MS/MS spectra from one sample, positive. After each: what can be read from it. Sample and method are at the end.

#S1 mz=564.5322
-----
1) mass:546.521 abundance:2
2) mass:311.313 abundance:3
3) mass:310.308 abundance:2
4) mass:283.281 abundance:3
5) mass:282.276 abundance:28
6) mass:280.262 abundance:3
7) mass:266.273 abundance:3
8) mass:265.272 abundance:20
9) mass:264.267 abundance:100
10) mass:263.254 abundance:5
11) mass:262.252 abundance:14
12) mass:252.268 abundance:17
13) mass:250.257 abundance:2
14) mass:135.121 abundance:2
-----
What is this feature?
Likely formula C36H69NO3 ([M+H]+, ion C36H70NO3+). A better scan would help confirm this. It comes off at 12.6 min.
Peaks: 252.268: C17H34N+ | 262.252: C18H32N+ | 264.267: C18H34N+

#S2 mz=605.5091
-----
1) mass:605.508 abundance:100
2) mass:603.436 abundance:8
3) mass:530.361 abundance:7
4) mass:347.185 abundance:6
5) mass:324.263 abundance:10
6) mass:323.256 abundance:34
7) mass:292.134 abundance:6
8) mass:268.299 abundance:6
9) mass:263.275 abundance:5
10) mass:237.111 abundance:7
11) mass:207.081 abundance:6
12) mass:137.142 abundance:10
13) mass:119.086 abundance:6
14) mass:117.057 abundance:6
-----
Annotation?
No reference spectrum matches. No confident formula. By mass alone: 119.086 C9H11+. It comes off at 11.8 min.

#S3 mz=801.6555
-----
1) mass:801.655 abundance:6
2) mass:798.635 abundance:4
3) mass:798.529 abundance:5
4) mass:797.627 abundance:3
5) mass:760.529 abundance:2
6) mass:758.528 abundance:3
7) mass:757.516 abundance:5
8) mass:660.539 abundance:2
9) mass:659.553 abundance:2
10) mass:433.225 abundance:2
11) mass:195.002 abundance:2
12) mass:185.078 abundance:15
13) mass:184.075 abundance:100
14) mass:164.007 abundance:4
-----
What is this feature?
A weak lead: PC O-38:2, C46H90NO7P, [M+H]+. The selected precursor is its M+1 isotope peak. It comes off at 11.6 min.

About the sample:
Sample origin: Homo sapiens
Acquired on: maXis
Preparation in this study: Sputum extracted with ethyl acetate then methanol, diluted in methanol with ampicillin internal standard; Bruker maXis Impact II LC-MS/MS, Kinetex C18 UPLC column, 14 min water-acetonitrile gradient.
Extract: ethyl acetate and methanol
Clinical group: cystic fibrosis
Method: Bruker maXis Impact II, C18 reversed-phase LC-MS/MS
Material: sputum
Title: Longitudinal CF Sputum Samples
